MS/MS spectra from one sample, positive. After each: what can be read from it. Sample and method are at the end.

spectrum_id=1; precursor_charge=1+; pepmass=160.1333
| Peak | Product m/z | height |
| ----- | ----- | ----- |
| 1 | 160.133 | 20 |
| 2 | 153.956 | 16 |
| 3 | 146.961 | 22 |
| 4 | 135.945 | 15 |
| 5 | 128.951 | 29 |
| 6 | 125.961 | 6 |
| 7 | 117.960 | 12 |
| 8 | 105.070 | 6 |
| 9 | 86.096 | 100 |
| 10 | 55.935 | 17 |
The ion is C8H18NO2+. Elutes at 202 s.

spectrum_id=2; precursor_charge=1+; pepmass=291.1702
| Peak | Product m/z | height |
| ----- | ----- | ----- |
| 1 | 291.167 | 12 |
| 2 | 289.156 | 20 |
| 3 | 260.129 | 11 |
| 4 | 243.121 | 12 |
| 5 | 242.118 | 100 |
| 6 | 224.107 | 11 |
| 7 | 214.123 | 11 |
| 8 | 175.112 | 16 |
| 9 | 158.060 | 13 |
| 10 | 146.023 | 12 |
Ion formula probably C16H23N2O3+. Estimated probability 0.80. Elutes at 204 s.
Peak formulas, by exact mass: 260.129 = C15H18NO3+ | 242.118 = C15H16NO2+ | 224.107 = C15H14NO+ | 214.123 = C14H16NO+ | 175.112 = C12H15O+ | 158.060 = C10H8NO+

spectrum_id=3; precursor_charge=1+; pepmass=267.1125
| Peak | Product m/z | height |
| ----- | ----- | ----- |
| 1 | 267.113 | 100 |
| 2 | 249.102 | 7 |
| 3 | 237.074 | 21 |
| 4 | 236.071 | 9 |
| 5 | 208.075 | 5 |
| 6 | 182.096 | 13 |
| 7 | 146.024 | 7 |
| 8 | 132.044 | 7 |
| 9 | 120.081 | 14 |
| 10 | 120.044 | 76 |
Likely 4-methyl-3-phenyl-1,3-dihydro-1,4-benzodiazepine-2,5-dione, CN1C(=O)c2ccccc2NC(=O)C1c1ccccc1 (C16H14N2O2, [M+H]+). Likely class: Benzodiazepines. Estimated probability 0.73. Elutes at 207 s.
Chance of each structure for C16H14N2O2 [M+H]+: 0.73 4-methyl-3-phenyl-1,3-dihydro-1,4-benzodiazepine-2,5-dione, CN1C(=O)c2ccccc2NC(=O)C1c1ccccc1 | 0.08 O=C1NC(Cc2ccccc2)C(=O)Nc2ccccc21 | 0.19 other
Peak formulas, by exact mass: 267.113 = C16H15N2O2+ (precursor) | 249.102 = C16H13N2O+ | 236.071 = C15H10NO2+ | 208.075 = C14H10NO+ | 182.096 = C13H12N+ | 132.044 = C8H6NO+ | 120.081 = C8H10N+ | 120.044 = C7H6NO+

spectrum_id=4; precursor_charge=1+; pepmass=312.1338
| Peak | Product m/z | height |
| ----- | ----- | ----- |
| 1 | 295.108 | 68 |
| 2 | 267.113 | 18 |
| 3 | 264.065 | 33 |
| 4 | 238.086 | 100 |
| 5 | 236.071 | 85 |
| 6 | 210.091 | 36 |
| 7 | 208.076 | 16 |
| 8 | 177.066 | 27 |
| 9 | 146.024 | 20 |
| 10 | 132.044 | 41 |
Likely cyclopenin, CN1C(=O)c2ccccc2N=C(O)C12OC2c1ccccc1 (C17H14N2O3, [M+NH4]+). Estimated probability 0.79. Elutes at 214 s.
Chance of each structure for C17H14N2O3 [M+NH4]+: 0.79 cyclopenin, CN1C(=O)c2ccccc2N=C(O)C12OC2c1ccccc1 | 0.21 other
Peak formulas, by exact mass: 295.108 = C17H15N2O3+ | 267.113 = C16H15N2O2+ | 238.086 = C15H12NO2+ | 236.071 = C15H10NO2+ | 210.091 = C14H12NO+ | 208.076 = C14H10NO+ | 177.066 = C9H9N2O2+ | 132.044 = C8H6NO+

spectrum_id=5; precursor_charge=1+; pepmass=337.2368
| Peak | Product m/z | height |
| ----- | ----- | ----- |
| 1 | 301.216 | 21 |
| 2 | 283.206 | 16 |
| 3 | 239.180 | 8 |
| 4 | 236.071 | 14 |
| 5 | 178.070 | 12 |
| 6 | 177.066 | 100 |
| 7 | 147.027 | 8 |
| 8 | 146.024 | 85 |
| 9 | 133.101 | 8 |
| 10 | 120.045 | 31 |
Ion formula probably C20H33O4+. Some main peaks are unassigned, so the spectrum may be mixed. Elutes at 214 s.

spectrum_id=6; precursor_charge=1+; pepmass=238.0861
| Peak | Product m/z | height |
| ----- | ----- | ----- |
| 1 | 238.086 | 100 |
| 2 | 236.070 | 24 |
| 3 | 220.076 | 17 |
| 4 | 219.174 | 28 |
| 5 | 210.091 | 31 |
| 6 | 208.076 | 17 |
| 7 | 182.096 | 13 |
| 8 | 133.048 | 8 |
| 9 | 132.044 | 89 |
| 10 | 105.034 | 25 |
Ion C15H12NO2+, likely [M+H]+ of C15H11NO2; structure open. Estimated probability 0.82. Elutes at 219 s.
Peak formulas, by exact mass: 238.086 = C15H12NO2+ (precursor) | 220.076 = C15H10NO+ | 210.091 = C14H12NO+ | 208.076 = C14H10NO+ | 182.096 = C13H12N+ | 132.044 = C8H6NO+ | 105.034 = C7H5O+

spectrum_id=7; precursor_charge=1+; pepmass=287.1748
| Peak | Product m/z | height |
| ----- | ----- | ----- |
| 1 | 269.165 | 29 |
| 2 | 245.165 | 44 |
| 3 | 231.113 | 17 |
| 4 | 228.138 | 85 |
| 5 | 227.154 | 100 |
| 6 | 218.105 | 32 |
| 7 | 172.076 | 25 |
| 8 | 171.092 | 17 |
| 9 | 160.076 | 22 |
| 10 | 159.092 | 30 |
Ion C17H23N2O2+, likely [M+H]+ of C17H22N2O2; structure open. Estimated probability 0.72. Elutes at 222 s.
Peak formulas, by exact mass: 269.165 = C17H21N2O+ | 245.165 = C15H21N2O+ | 231.113 = C13H15N2O2+ | 228.138 = C15H18NO+ | 227.154 = C15H19N2+ | 218.105 = C12H14N2O2+• | 172.076 = C11H10NO+ | 171.092 = C11H11N2+ | 160.076 = C10H10NO+ | 159.092 = C10H11N2+

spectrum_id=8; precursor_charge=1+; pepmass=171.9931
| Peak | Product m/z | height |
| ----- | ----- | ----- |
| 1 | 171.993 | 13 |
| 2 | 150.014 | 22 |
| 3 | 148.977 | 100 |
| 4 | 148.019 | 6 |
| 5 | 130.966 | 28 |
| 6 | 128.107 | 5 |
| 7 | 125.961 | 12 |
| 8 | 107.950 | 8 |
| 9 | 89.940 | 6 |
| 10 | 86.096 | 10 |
Reads as inorganic or metal-containing ion. Estimated probability 0.80. Elutes at 235 s.

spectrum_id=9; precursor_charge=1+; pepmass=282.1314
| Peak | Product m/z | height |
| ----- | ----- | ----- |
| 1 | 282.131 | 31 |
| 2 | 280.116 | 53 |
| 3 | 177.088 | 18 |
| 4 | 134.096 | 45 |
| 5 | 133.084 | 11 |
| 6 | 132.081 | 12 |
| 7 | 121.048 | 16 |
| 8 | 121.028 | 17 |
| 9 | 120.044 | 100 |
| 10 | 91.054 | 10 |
Fragments with one fitting formula: 132.081 C9H10N+, 91.054 C7H7+. No confident formula. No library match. Elutes at 235 s.

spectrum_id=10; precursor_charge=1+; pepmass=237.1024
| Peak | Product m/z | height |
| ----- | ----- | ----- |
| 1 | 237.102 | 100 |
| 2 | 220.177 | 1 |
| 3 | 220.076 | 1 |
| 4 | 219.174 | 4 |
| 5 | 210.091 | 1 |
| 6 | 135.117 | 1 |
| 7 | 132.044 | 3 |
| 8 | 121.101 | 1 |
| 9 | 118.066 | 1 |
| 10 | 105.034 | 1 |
Precursor loses NH3 to 220.076, HCN to 210.091. Fragments with one fitting formula: 135.117 C10H15+, 121.101 C9H13+. No confident formula. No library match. Elutes at 235 s.

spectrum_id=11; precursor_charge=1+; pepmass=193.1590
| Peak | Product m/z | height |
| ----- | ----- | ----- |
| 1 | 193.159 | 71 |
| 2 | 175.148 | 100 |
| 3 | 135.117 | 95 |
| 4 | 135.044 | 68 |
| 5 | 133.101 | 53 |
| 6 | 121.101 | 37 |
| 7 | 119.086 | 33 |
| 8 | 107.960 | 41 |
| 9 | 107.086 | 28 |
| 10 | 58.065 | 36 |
Ion C13H21O+, likely [M+H]+ of C13H20O; structure open. Estimated probability 0.75. Elutes at 237 s.
Peak formulas, by exact mass: 193.159 = C13H21O+ (precursor) | 175.148 = C13H19+ | 135.117 = C10H15+ | 133.101 = C10H13+ | 121.101 = C9H13+ | 119.086 = C9H11+ | 107.086 = C8H11+

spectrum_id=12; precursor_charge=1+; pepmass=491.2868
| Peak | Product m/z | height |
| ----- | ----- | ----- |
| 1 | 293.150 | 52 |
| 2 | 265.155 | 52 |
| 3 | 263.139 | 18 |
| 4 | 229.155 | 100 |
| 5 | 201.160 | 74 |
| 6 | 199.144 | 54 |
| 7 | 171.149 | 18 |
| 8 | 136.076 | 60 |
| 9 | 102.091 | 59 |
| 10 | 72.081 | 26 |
Ion formula probably C25H39N4O6+. Estimated probability 0.67. Elutes at 237 s.
Peak formulas, by exact mass: 293.150 = C15H21N2O4+ | 265.155 = C14H21N2O3+ | 263.139 = C14H19N2O3+ | 229.155 = C11H21N2O3+ | 201.160 = C10H21N2O2+ | 199.144 = C10H19N2O2+ | 171.149 = C9H19N2O+ | 136.076 = C8H10NO+ | 102.091 = C5H12NO+ | 72.081 = C4H10N+

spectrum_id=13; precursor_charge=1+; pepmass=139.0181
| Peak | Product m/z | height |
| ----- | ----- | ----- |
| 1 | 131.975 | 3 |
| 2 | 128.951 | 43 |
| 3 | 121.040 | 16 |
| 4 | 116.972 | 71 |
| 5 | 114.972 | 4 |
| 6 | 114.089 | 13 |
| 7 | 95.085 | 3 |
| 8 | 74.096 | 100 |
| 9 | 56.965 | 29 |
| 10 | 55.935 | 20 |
Reads as inorganic or metal-containing ion. Estimated probability 0.80. Elutes at 237 s.

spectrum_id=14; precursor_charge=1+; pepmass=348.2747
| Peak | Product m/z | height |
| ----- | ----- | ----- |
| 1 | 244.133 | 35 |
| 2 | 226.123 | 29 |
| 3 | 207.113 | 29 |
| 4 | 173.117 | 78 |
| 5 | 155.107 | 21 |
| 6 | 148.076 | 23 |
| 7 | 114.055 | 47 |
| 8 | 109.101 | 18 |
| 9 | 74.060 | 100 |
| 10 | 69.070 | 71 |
Ion formula probably C18H38NO5+. Estimated probability 0.84. Elutes at 240 s.
Peak formulas, by exact mass: 173.117 = C9H17O3+ | 155.107 = C9H15O2+ | 109.101 = C8H13+ | 69.070 = C5H9+

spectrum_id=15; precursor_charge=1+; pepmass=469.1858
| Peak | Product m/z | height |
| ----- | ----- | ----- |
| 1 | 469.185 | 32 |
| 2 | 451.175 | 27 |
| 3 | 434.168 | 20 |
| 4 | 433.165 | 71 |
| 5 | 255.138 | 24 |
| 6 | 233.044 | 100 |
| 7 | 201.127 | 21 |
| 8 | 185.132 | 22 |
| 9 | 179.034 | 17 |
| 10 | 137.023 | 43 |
Precursor loses H2O to 451.175, 2 H2O to 433.165. No confident formula. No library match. Elutes at 242 s.

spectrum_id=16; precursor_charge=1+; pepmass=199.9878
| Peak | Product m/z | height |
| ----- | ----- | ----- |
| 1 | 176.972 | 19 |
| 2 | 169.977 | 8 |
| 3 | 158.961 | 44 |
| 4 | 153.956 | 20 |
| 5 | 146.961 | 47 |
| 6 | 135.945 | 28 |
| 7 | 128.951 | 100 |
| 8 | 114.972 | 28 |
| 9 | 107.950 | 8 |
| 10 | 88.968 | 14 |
Reads as inorganic or metal-containing ion. Estimated probability 0.80. Elutes at 243 s.

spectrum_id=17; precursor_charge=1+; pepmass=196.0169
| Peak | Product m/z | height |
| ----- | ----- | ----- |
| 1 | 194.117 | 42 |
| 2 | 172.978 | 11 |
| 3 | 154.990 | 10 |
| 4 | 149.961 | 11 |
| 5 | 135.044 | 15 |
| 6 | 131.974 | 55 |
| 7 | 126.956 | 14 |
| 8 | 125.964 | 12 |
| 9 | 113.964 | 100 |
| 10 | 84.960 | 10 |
Reads as inorganic or metal-containing ion. Estimated probability 0.80. Elutes at 247 s.

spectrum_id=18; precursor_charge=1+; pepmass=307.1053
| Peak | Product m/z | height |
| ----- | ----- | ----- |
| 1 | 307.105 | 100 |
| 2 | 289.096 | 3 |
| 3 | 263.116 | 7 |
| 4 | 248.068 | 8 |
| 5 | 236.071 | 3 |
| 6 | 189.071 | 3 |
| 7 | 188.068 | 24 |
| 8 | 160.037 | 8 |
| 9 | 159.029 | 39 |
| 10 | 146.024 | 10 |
Ion C16H16N2NaO3+, likely [M+Na]+ of C16H16N2O3; structure open. Estimated probability 0.74. Elutes at 248 s.
Peak formulas, by exact mass: 307.105 = C16H16N2NaO3+ (precursor) | 289.096 = C16H14N2NaO2+ | 263.116 = C15H16N2NaO+ | 248.068 = C14H11NNaO2+ | 236.071 = C15H10NO2+ | 188.068 = C9H11NNaO2+ | 160.037 = C7H7NNaO2+ | 159.029 = C7H6NNaO2+•

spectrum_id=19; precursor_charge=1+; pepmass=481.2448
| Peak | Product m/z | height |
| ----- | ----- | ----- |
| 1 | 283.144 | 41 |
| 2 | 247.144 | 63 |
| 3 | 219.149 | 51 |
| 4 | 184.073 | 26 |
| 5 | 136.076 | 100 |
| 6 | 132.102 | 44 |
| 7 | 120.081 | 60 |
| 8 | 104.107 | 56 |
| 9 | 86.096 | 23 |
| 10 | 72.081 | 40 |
Fragments with one fitting formula: 136.076 C8H10NO+, 132.102 C6H14NO2+, 120.081 C8H10N+, 104.107 C5H14NO+, 86.096 C5H12N+, 72.081 C4H10N+. Possible markers: 136.076 (tyrosine immonium), 120.081 (phenylalanine immonium), 104.107 (choline). Formula candidates: C26H33N4O5+ (94% of fragment height). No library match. Elutes at 250 s.

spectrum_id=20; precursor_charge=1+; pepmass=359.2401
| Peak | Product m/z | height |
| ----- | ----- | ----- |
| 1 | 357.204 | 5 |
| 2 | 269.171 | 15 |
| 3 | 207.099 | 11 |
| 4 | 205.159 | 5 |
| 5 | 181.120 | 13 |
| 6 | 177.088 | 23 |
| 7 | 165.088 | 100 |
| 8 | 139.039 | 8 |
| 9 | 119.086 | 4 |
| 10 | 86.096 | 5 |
Fragments with one fitting formula: 139.039 C7H7O3+, 86.096 C5H12N+. Formula candidates: C17H36NaO6+ (64% of fragment height). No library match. Elutes at 250 s.

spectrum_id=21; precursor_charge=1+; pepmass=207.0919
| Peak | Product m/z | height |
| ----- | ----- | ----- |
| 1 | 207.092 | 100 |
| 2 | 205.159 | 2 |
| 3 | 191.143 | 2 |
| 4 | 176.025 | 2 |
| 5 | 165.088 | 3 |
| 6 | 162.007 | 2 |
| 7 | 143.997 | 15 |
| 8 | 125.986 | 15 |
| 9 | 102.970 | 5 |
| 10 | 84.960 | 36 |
Reads as calcium adduct ion (CaC8H15N4+). Estimated probability 0.71. Elutes at 250 s.

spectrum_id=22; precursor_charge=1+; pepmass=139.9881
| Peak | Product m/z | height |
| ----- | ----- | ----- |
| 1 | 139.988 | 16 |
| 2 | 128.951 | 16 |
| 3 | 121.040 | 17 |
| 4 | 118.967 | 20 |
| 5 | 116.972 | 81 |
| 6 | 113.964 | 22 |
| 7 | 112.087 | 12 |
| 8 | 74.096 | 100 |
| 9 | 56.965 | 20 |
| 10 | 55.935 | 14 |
No confident formula. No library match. Elutes at 250 s.

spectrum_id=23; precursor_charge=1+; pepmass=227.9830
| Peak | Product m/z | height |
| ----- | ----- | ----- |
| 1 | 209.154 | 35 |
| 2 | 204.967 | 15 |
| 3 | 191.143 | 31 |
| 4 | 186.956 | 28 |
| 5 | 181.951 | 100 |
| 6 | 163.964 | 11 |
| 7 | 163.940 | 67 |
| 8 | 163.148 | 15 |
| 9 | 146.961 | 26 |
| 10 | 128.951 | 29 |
No confident formula. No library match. Elutes at 250 s.

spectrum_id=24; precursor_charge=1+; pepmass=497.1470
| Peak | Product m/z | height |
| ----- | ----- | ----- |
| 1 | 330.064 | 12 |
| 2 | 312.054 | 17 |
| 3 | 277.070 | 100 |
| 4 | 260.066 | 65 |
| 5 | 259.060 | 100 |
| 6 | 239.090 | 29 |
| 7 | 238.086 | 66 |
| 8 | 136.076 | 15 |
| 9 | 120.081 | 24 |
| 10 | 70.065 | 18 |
Fragments with one fitting formula: 136.076 C8H10NO+, 120.081 C8H10N+, 70.065 C4H8N+. Possible markers: 120.081 (phenylalanine immonium), 70.065 (proline immonium). No confident formula. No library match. Elutes at 265 s.

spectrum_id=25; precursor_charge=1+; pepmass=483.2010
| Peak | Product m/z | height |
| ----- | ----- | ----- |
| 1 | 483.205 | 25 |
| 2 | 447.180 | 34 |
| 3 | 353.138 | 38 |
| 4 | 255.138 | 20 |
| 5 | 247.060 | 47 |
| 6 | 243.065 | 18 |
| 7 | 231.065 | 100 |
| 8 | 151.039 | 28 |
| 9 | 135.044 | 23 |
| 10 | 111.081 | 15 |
Precursor loses 2 H2O to 447.180. Fragments with one fitting formula: 111.081 C7H11O+. No confident formula. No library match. Elutes at 268 s.

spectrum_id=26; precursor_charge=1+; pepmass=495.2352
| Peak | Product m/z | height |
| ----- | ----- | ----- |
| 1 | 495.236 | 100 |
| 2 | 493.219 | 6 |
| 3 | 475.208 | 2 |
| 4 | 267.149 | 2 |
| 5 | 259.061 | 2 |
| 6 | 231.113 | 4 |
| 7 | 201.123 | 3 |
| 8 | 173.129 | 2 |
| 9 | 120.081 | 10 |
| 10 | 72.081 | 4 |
Fragments with one fitting formula: 173.129 C8H17N2O2+, 120.081 C8H10N+, 72.081 C4H10N+. Possible markers: 120.081 (phenylalanine immonium). Formula candidates: C25H31N6O5+ (86% of fragment height). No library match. Elutes at 270 s.

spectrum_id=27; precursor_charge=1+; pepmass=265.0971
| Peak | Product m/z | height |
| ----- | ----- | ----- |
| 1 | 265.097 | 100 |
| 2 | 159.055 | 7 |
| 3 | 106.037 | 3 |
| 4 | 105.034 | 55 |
Ion C16H13N2O2+, likely [M+H]+ of C16H12N2O2; structure open. Estimated probability 0.89. Elutes at 275 s.
Chance of each structure for C16H12N2O2 [M+H]+: 0.35 3-phenacyl-1H-quinoxalin-2-one, O=C(Cc1nc2ccccc2[nH]c1=O)c1ccccc1 | 0.07 N-[4-(5-oxazolyl)phenyl]benzamide, O=C(Nc1ccc(-c2cnco2)cc1)c1ccccc1 | 0.58 other
Peak formulas, by exact mass: 265.097 = C16H13N2O2+ (precursor) | 159.055 = C9H7N2O+ | 105.034 = C7H5O+

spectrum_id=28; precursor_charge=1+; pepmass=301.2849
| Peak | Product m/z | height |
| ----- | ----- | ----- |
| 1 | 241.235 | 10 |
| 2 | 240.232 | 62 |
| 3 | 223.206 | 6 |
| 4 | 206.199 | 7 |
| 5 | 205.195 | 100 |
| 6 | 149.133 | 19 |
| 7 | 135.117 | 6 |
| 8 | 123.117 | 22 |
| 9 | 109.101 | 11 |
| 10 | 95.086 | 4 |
Ion formula probably C17H37N2O2+. This spectrum alone may not be enough to confirm it. Estimated probability 0.79. Elutes at 280 s.
Chance of each structure for C17H36N2O2 [M+H]+: 0.20 lauramidopropyl dimethylamine oxide, CCCCCCCCCCCC(=O)NCCC[N+](C)(C)[O-] | 0.80 other
Peak formulas, by exact mass: 240.232 = C15H30NO+ | 223.206 = C15H27O+ | 205.195 = C15H25+ | 149.133 = C11H17+ | 135.117 = C10H15+ | 123.117 = C9H15+ | 109.101 = C8H13+

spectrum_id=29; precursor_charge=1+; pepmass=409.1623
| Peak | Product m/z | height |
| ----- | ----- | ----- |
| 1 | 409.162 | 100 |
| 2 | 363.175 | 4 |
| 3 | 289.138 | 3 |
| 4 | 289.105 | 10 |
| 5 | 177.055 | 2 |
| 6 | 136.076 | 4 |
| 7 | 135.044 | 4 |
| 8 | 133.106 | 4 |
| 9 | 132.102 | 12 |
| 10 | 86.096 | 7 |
Fragments with one fitting formula: 136.076 C8H10NO+, 132.102 C6H14NO2+, 86.096 C5H12N+. Possible markers: 136.076 (tyrosine immonium), 86.096 (leucine or isoleucine immonium). Formula candidates: C20H29N2O3S2+ (84% of fragment height). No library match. Elutes at 280 s.

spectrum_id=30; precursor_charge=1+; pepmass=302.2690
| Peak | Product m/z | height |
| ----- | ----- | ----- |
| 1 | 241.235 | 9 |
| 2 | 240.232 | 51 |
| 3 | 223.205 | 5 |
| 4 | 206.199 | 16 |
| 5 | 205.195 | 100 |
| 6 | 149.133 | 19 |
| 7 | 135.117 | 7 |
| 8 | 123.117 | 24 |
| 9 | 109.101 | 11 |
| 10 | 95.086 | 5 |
Ion formula probably C17H36NO3+. Estimated probability 0.88. Elutes at 281 s.
Peak formulas, by exact mass: 240.232 = C15H30NO+ | 223.205 = C15H27O+ | 205.195 = C15H25+ | 149.133 = C11H17+ | 135.117 = C10H15+ | 123.117 = C9H15+ | 109.101 = C8H13+ | 95.086 = C7H11+

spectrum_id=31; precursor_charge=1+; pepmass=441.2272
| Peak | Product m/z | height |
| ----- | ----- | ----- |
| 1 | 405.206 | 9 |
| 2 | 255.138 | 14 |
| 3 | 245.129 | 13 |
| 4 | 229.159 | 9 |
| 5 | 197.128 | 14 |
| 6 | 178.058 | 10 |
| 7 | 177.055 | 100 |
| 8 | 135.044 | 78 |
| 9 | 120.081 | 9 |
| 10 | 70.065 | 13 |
Fragments with one fitting formula: 120.081 C8H10N+, 70.065 C4H8N+. No confident formula. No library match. Elutes at 286 s.

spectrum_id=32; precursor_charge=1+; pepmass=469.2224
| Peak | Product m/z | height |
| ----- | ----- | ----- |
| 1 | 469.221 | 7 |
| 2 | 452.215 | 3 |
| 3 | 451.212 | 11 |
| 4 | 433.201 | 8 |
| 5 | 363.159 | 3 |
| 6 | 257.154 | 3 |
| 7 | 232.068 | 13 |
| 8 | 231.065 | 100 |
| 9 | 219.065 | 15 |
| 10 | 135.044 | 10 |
Tentatively COc1ccc(-c2cc3c(c(=O)o2)CC2(O)C(C)(CCC4(O)C(C)(C)CCC(=O)C42C)O3)cc1 or a related isomer (C27H32O7, [M+H]+). Estimated probability 0.51. Elutes at 288 s.
Chance of each structure for C27H32O7 [M+H]+: 0.27 Terreulactone C, COc1ccc(-c2cc3c(c(=O)o2)CC2(O)C(C)(CCC4(O)C(C)(C)C(=O)CCC24C)O3)cc1 | 0.09 COc1ccc(-c2cc3c(c(=O)o2)CC2(O)C(C)(CCC4(O)C(C)(C)CCC(=O)C42C)O3)cc1 | 0.07 Yaminterritrem B, COc1ccc(-c2cc(=O)c3c(o2)OC2(C)CCC4(O)C5(CCC(O)(OC5)C4(C)C)C2C3)cc1 | 0.05 COc1ccc(-c2cc3c(c(=O)o2)CC2C(C)(CCC4(O)C(C)(C)C(O)CC(=O)C24C)O3)cc1 | 0.52 other
Peak formulas, by exact mass: 469.221 = C27H33O7+ (precursor) | 451.212 = C27H31O6+ | 433.201 = C27H29O5+ | 231.065 = C13H11O4+ | 219.065 = C12H11O4+ | 135.044 = C8H7O2+

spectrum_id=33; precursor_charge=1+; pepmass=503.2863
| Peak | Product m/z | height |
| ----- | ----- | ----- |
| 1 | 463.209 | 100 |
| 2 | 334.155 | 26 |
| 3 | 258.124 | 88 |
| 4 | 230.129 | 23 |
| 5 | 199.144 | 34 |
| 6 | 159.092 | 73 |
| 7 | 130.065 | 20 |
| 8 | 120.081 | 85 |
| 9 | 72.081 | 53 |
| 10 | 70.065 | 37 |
Fragments with one fitting formula: 159.092 C10H11N2+, 130.065 C9H8N+, 120.081 C8H10N+, 72.081 C4H10N+, 70.065 C4H8N+. Possible markers: 159.092 (tryptophan immonium), 130.065 (indole methylene), 120.081 (phenylalanine immonium). No confident formula. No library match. Elutes at 290 s.

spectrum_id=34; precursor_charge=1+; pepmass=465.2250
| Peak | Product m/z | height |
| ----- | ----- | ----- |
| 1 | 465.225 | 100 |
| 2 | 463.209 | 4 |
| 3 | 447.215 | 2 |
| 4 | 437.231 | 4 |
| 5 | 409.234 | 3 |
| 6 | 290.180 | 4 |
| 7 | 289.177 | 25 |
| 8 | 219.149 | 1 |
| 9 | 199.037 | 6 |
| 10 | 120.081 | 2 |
Precursor loses CO to 437.231. Fragments with one fitting formula: 120.081 C8H10N+. Formula candidates: C24H37N2O3S2+ (91% of fragment height). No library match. Elutes at 291 s.

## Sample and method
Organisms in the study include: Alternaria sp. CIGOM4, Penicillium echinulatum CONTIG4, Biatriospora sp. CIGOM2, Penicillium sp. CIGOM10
MS platform: Q Exactive Plus
Material: rice culture organic extract
Data set: CIGOM SELECTED 15 g 20210726 MASSIVE
Accession: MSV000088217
